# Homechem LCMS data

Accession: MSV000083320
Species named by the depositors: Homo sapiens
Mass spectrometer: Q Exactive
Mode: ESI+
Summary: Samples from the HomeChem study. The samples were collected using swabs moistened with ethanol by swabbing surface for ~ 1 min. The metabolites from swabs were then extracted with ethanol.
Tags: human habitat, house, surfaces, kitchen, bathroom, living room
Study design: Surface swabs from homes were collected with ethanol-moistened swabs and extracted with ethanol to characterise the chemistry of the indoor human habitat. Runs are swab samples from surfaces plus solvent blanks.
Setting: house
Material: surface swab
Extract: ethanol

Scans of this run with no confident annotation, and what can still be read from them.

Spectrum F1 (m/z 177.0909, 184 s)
91.0541 34 = C7H7+
93.0699 35 = C7H9+
103.0542 26 = C8H7+
107.0855 49 = C8H11+
117.0334 33 = C8H5O+
117.0698 53 = C9H9+
119.0855 68 = C9H11+
121.0648 52 = C8H9O+
121.1011 27
131.0855 48 = C10H11+
133.1010 58 = C10H13+
135.0803 35
135.1167 48
145.0283 73
149.0596 61 = C9H9O2+
159.1168 116
162.0675 54 = C10H10O2+•
177.0909 999 = precursor
-> Ion formula C11H13O2+; adduct and structure open. (p = 1.00)

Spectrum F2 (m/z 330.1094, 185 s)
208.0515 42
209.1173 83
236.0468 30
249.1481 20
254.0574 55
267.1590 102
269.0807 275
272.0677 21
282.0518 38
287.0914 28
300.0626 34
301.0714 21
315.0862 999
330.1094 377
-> Reads as metal adduct ion. (p = 0.59)

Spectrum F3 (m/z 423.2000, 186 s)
105.0698 33
107.0491 60 = C7H7O+
131.0491 67 = C9H7O+
133.0647 58 = C9H9O+
137.0596 30
145.0647 24
151.0753 37
161.0597 81 = C10H9O2+
163.0753 137 = C10H11O2+
167.0702 999 = C9H11O3+
181.0858 47 = C10H13O3+
187.0750 31
193.0858 168 = C11H13O3+
201.0907 30
219.1012 25
233.1168 33
405.1853 27
423.1984 129 = precursor
-> Tentatively 5,5'-Dimethoxysecoisolariciresinol, COc1cc(CC(CO)C(CO)Cc2cc(OC)c(O)c(OC)c2)cc(OC)c1O (C22H30O8, [M+H]+). Likely class: Dibenzylbutane lignans. (p = 0.56).
Chance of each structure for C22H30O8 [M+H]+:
  5,5'-Dimethoxysecoisolariciresinol, COc1cc(CC(CO)C(CO)Cc2cc(OC)c(O)c(OC)c2)cc(OC)c1O (0.56)
  COc1cc(CC(O)C(O)CC(O)CCc2cc(OC)c(O)c(OC)c2)ccc1O (0.04)
  not listed (0.40)

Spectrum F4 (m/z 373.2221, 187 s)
83.0497 97 = C5H7O+
93.0698 105 = C7H9+
95.0855 214 = C7H11+
107.0855 185 = C8H11+
109.0646 136 = C7H9O+
109.1012 907 = C8H13+
111.0804 72 = C7H11O+
119.0856 420 = C9H11+
121.1013 138
123.0804 131
133.1010 227 = C10H13+
135.1168 999 = C10H15+
137.0962 226 = C9H13O+
151.1480 197 = C11H19+
165.1635 80 = C12H21+
175.1478 492 = C13H19+
193.1585 703 = C13H21O+
211.1690 751 = C13H23O2+
-> C19H33O7+; most likely C19H32O7 as [M+H]+. No structure assigned. (p = 0.96).
Chance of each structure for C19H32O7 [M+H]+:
  CC1=CC(=O)CC(C)(C)C1CCC(C)OC1OC(CO)C(O)C(O)C1O (0.12)
  not listed (0.88)

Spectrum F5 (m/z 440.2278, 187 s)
107.0492 47 = C7H7O+
131.0491 62 = C9H7O+
133.0647 32
145.0648 28
151.0755 36
161.0597 83 = C10H9O2+
163.0754 193 = C10H11O2+
167.0703 999 = C9H11O3+
179.0703 29
181.0860 59 = C10H13O3+
187.0754 29
193.0859 239 = C11H13O3+
233.1170 34
237.1122 36
323.1279 44 = C20H19O4+
355.1541 93 = C21H23O5+
387.1805 55 = C22H27O6+
405.1905 75 = C22H29O7+
-> Tentatively 5,5'-Dimethoxysecoisolariciresinol, COc1cc(CC(CO)C(CO)Cc2cc(OC)c(O)c(OC)c2)cc(OC)c1O (C22H30O8, [M+NH4]+). Likely class: Dibenzylbutane lignans. (p = 0.54).
Chance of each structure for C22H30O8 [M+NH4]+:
  5,5'-Dimethoxysecoisolariciresinol, COc1cc(CC(CO)C(CO)Cc2cc(OC)c(O)c(OC)c2)cc(OC)c1O (0.54)
  not listed (0.46)

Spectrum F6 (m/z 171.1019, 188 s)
79.0543 210 = C6H7+
81.0700 151 = C6H9+
83.0491 109 = C5H7O+
83.0855 327 = C6H11+
93.0699 126 = C7H9+
95.0490 151 = C6H7O+
97.1012 497 = C7H13+
107.0856 336 = C8H11+
111.0438 204 = C6H7O2+
111.0804 235 = C7H11O+
125.0959 327
128.0614 235
129.0694 125
139.0390 295
142.0774 117
143.0855 768
153.0907 158 = C9H13O2+
156.0934 999
-> C9H15O3+; most likely C9H14O3 as [M+H]+. No structure assigned. (p = 0.75)

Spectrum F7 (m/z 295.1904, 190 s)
93.0698 545 = C7H9+
95.0855 574 = C7H11+
99.0440 443 = C5H7O2+
99.0804 317 = C6H11O+
107.0855 534 = C8H11+
109.0648 475 = C7H9O+
111.0804 374 = C7H11O+
119.0855 427 = C9H11+
121.0396 850
123.0804 476
125.0596 339 = C7H9O2+
125.0960 446
135.0803 768
137.0960 436 = C9H13O+
149.0961 309 = C10H13O+
153.0909 450 = C9H13O2+
159.1168 605 = C12H15+
277.1551 999
-> C17H27O4+; most likely C17H26O4 as [M+H]+. No structure assigned. (p = 0.88)

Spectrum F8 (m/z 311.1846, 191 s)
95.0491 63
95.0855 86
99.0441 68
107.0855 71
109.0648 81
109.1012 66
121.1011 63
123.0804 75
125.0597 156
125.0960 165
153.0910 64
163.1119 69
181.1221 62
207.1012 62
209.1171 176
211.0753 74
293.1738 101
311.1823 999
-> Reads as calcium adduct ion (CaC11H31N2O5+). (p = 0.59)

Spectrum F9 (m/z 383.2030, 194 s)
81.0699 43 = C6H9+
93.0699 47 = C7H9+
95.0490 57 = C6H7O+
95.0857 41 = C7H11+
97.0646 42 = C6H9O+
99.0439 93 = C5H7O2+
107.0854 48 = C8H11+
109.0646 82 = C7H9O+
123.0418 120 = C5H8NaO2+
123.0802 56
125.0961 63
135.0803 56
149.0964 41 = C10H13O+
267.1205 70 = C12H20NaO5+
309.1675 48 = C15H26NaO5+
365.1943 187 = C18H30NaO6+
365.2326 86
383.2039 999 = precursor
-> Ion formula probably C18H32NaO7+. A better scan would help confirm this. (p = 0.71)

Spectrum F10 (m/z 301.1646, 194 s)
91.0541 332 = C7H7+
93.0699 403 = C7H9+
95.0492 425 = C6H7O+
97.0649 346 = C6H9O+
111.0441 456 = C6H7O2+
121.0648 331 = C8H9O+
135.1168 319 = C10H15+
145.1008 327 = C11H13+
153.0698 518 = C12H9+
163.1118 571 = C11H15O+
181.0645 960
181.1222 729 = C11H17O2+
191.1065 416 = C12H15O2+
209.0600 332
213.0912 687 = C14H13O2+
226.0622 598
227.1275 398 = C12H19O4+
241.0856 999
-> Ion formula probably C15H25O6+. A better scan would help confirm this. (p = 0.86)

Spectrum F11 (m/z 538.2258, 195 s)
85.0285 62 = C4H5O2+
131.0491 113 = C9H7O+
137.0597 999 = C8H9O2+
149.0594 22
151.0755 25
163.0753 124 = C10H11O2+
165.0546 31
177.0542 21
179.0701 26
223.0961 27
231.0799 26
259.0760 28
263.1067 87 = C18H15O2+
291.1016 192 = C19H15O3+
305.1176 69
323.1279 145
341.1384 334 = C20H21O5+
359.1490 176 = C20H23O6+
-> Tentatively Matairesinoside, COc1cc(CC2COC(=O)C2Cc2ccc(OC3OC(CO)C(O)C(O)C3O)c(OC)c2)ccc1O or a related isomer (C26H32O11, [M+NH4]+). Likely class: Lignan glycosides. (p = 0.52).
Chance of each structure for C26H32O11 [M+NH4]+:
  Matairesinoside, COc1cc(CC2COC(=O)C2Cc2ccc(OC3OC(CO)C(O)C(O)C3O)c(OC)c2)ccc1O (0.52)
  Styraxlignolide d, COc1cc(CC2C(=O)OCC2Cc2ccc(OC3OC(CO)C(O)C(O)C3O)c(OC)c2)ccc1O (0.08)
  not listed (0.40)

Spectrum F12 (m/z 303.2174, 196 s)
93.0699 182 = C7H9+
95.0492 293 = C6H7O+
97.0648 184 = C6H9O+
99.0440 161 = C5H7O2+
107.0855 212 = C8H11+
109.0650 191 = C7H9O+
111.0803 166 = C7H11O+
119.0853 189 = C9H11+
121.0646 165 = C8H9O+
123.0804 159
135.0802 263
147.0442 331
151.0390 250
151.0755 236 = C9H11O2+
163.1115 222 = C11H15O+
181.0494 999
181.1222 183
249.1850 222 = C16H25O2+
-> C16H31O5+; most likely C16H30O5 as [M+H]+. No structure assigned. A better scan would help confirm this. (p = 0.76)

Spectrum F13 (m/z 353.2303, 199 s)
81.0701 15 = C6H9+
93.0699 15 = C7H9+
95.0491 15 = C6H7O+
95.0856 17 = C7H11+
99.0438 16 = C5H7O2+
107.0854 17 = C8H11+
109.0648 18 = C7H9O+
111.0804 17 = C7H11O+
119.0852 18 = C9H11+
123.0802 21
125.0958 17
165.0907 14 = C10H13O2+
237.1097 44 = C11H18NaO4+
295.1508 28 = C14H24NaO5+
307.1512 19
335.1823 33
335.2192 130 = C18H32NaO4+
353.2302 999 = precursor
-> Tentatively the lipid FA 18:1;O3 (C18H34O5, [M+Na]+). (p = 0.51)

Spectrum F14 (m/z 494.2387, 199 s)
81.0700 26
85.0285 77 = C4H5O2+
99.0803 150 = C6H11O+
184.0732 27
197.0591 62 = C13H9O2+
199.0752 82 = C13H11O2+
211.0754 184 = C14H11O2+
213.0908 71 = C14H13O2+
219.0804 30
223.0753 293 = C15H11O2+
225.0900 80 = C15H13O2+
233.0965 45 = C17H13O+
237.0910 374 = C16H13O2+
250.0983 28
251.1067 161 = C17H15O2+
261.1273 136 = C19H17O+
279.1378 980
297.1485 999 = C19H21O3+
-> Tentatively OCC1OC(OC2CCc3ccc(O)c(c3)-c3cc(ccc3O)CCC(O)C2)C(O)C(O)C1O or a related isomer (C25H32O9, [M+NH4]+). (p = 0.51).
Chance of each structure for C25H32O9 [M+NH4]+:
  OCC1OC(OC2CCc3ccc(O)c(c3)-c3cc(ccc3O)CCC(O)C2)C(O)C(O)C1O (0.26)
  not listed (0.74)

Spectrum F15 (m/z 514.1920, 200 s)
81.0335 44 = C5H5O+
99.0438 57 = C5H7O2+
120.0895 50
125.0598 127 = C7H9O2+
125.0956 59
149.0954 41 = C10H13O+
151.0389 999 = C8H7O3+
152.0419 54
153.0545 142 = C8H9O3+
163.0411 53
165.0904 65 = C10H13O2+
169.0499 121 = C8H9O4+
185.0806 171 = C9H13O4+
195.0655 55 = C10H11O4+
232.9086 45
295.0821 55 = C14H15O7+
302.8798 54
-> Tentatively COc1cc(C(=O)OCC2OC(Oc3cc(OC)c(OC)c(OC)c3)C(O)C(O)C2O)ccc1O or a related isomer (C23H28O12, [M+NH4]+). (p = 0.52).
Chance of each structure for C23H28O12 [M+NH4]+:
  COc1cc(C(=O)OCC2OC(Oc3cc(OC)c(OC)c(OC)c3)C(O)C(O)C2O)ccc1O (0.30)
  not listed (0.70)

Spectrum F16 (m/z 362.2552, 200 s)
83.0493 300 = C5H7O+
85.0649 232 = C5H9O+
93.0700 391 = C7H9+
95.0492 999 = C6H7O+
95.0854 236 = C7H11+
97.1012 194 = C7H13+
99.0441 288 = C5H7O2+
99.0805 185 = C6H11O+
107.0855 618 = C8H11+
109.0648 422 = C7H9O+
123.0805 191
125.0961 668
127.0752 259 = C7H11O2+
143.1067 372 = C8H15O2+
145.1013 187 = C11H13+
167.0699 278 = C9H11O3+
327.2170 183 = C18H31O5+
344.2582 178
-> Tentatively delta14-9-PhytoF, CCC(O)C=CC(O)C1CC(O)C(CCCCCCCC(=O)O)O1 or a related isomer (C18H32O6, [M+NH4]+). (p = 0.62).
Chance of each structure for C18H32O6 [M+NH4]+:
  delta14-9-PhytoF, CCC(O)C=CC(O)C1CC(O)C(CCCCCCCC(=O)O)O1 (0.13)
  delta10-13-PhytoF, CCC1OC(C(O)C=CC(O)CCCCCCCC(=O)O)CC1O (0.05)
  delta14-10-PhytoF, CCC(O)C=CC1OC(C(O)CCCCCCCC(=O)O)CC1O (0.04)
  not listed (0.78)

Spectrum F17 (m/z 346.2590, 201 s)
95.0854 311 = C7H11+
99.0440 558 = C5H7O2+
107.0856 418 = C8H11+
125.0962 307
127.0753 456 = C7H11O2+
130.1227 691
137.0961 275 = C9H13O+
143.1066 332 = C8H15O2+
149.0959 310 = C10H13O+
153.0907 284 = C9H13O2+
167.1067 349 = C10H15O2+
192.0736 344
257.1900 273 = C18H25O+
293.1748 317
293.2109 322 = C18H29O3+
314.1099 999
328.2520 269
329.1959 308
-> Ion formula probably C18H36NO5+. (p = 0.78)

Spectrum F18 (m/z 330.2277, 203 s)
81.0700 78 = C6H9+
93.0699 86 = C7H9+
95.0855 107 = C7H11+
99.0439 104 = C5H7O2+
107.0852 108 = C8H11+
109.0647 97 = C7H9O+
109.1011 110 = C8H13+
125.0599 304 = C7H9O2+
149.0961 106 = C10H13O+
153.0914 166 = C9H13O2+
167.1064 143 = C10H15O2+
195.1016 112
209.1174 74
213.1112 194 = C11H17O4+
269.0816 269
277.1791 278 = C17H25O3+
295.1554 86
315.0863 999
-> C17H32NO5+; most likely C17H28O5 as [M+NH4]+. No structure assigned. A better scan would help confirm this. (p = 0.91)

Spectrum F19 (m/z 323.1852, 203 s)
93.0698 247 = C7H9+
95.0491 245 = C6H7O+
95.0855 249 = C7H11+
97.0647 244 = C6H9O+
99.0440 999 = C5H7O2+
107.0854 278 = C8H11+
109.0648 286 = C7H9O+
111.0804 310 = C7H11O+
123.0804 272
125.0596 338 = C7H9O2+
125.0960 322
135.0804 273
161.0960 226 = C11H13O+
163.1116 253 = C11H15O+
209.1169 347 = C12H17O3+
279.1207 357
289.1797 348
307.1900 349
-> Ion formula C18H27O5+; adduct and structure open. A better scan would help confirm this. (p = 0.96)

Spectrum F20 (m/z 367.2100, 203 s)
95.0493 17
99.0440 32 = C5H7O2+
109.0649 18
123.0805 18
125.0960 17
135.0804 15
167.0678 35 = C7H12NaO3+
207.0998 18
233.1149 42 = C12H18NaO3+
251.1253 718 = C12H20NaO4+
265.1412 48 = C13H22NaO4+
279.1572 18
291.1566 67 = C15H24NaO4+
293.1359 97 = C14H22NaO5+
309.1672 169 = C15H26NaO5+
349.1988 174 = C18H30NaO5+
367.2094 999 = precursor
-> C18H32NaO6+; most likely C18H32O6 as [M+Na]+. No structure assigned. (p = 0.87)

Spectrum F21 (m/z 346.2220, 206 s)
79.0544 184 = C6H7+
81.0702 253 = C6H9+
85.0649 307 = C5H9O+
95.0490 183 = C6H7O+
95.0855 432 = C7H11+
97.1013 333 = C7H13+
99.0440 291 = C5H7O2+
107.0855 930 = C8H11+
109.0646 194 = C7H9O+
123.0803 206
125.0599 311 = C7H9O2+
125.0961 999
127.0753 212 = C7H11O2+
130.1226 832
143.1068 606 = C8H15O2+
155.1064 275 = C9H15O2+
192.0736 186
314.1107 459
-> Ion formula probably C17H32NO6+. A better scan would help confirm this. (p = 0.88)

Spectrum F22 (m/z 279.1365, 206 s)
107.0491 122 = C7H7O+
115.0542 47 = C9H7+
116.0620 69
117.0698 111 = C9H9+
123.0440 52 = C7H7O2+
129.0697 50 = C10H9+
131.0491 115 = C9H7O+
132.0569 66
133.0647 46 = C9H9O+
135.0804 97
145.0647 54 = C10H9O+
199.0753 125 = C13H11O2+
211.0753 702 = C14H11O2+
223.0754 89 = C15H11O2+
225.0910 472 = C15H13O2+
237.0910 649 = C16H13O2+
251.1068 46 = C17H15O2+
279.1376 999 = precursor
-> C19H19O2+; most likely C19H18O2 as [M+H]+. No structure assigned. (p = 0.90).
Chance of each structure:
  Oc1ccc2cc1Oc1ccc(cc1)CCC=CC=CC2 as [M+H]+ (0.30)
  Oc1ccc2cc1Oc1ccc(cc1)CCC=CC(O)CC2 as [M+H-H2O]+ (0.05)
  not listed (0.65)

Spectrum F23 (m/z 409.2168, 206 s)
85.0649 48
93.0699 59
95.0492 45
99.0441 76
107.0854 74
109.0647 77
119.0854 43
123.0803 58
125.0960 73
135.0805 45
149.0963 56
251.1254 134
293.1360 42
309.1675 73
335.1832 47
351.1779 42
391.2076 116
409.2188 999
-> Small ions: 149.0963 C10H13O+, 119.0854 C9H11+, 109.0647 C7H9O+, 107.0854 C8H11+, 99.0441 C5H7O2+, 95.0492 C6H7O+, 93.0699 C7H9+, 85.0649 C5H9O+. No confident formula. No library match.

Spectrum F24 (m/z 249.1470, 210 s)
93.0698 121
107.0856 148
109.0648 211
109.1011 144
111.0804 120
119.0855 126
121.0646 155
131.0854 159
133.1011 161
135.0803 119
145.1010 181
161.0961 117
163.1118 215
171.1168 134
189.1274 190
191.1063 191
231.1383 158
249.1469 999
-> Small ions: 171.1168 C13H15+, 163.1118 C11H15O+, 145.1010 C11H13+, 133.1011 C10H13+, 131.0854 C10H11+, 121.0646 C8H9O+, 119.0855 C9H11+, 111.0804 C7H11O+, 109.1011 C8H13+, 109.0648 C7H9O+, 107.0856 C8H11+, 93.0698 C7H9+. No confident formula. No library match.

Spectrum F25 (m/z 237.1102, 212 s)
81.0700 25 = C6H9+
93.0699 30 = C7H9+
95.0490 22 = C6H7O+
95.0855 36 = C7H11+
99.0805 37 = C6H11O+
109.0648 52 = C7H9O+
121.0647 26 = C8H9O+
121.1013 27
123.0803 45
127.1117 36 = C8H15O+
131.0855 21 = C10H11+
133.1009 21 = C10H13+
139.0753 136 = C8H11O2+
149.0961 37 = C10H13O+
151.0754 102 = C9H11O2+
177.1272 20
219.1380 60
237.1098 999 = precursor
-> C11H18NaO4+; most likely C11H18O4 as [M+Na]+. No structure assigned. Another ion of the same compound would help confirm this. (p = 0.88)
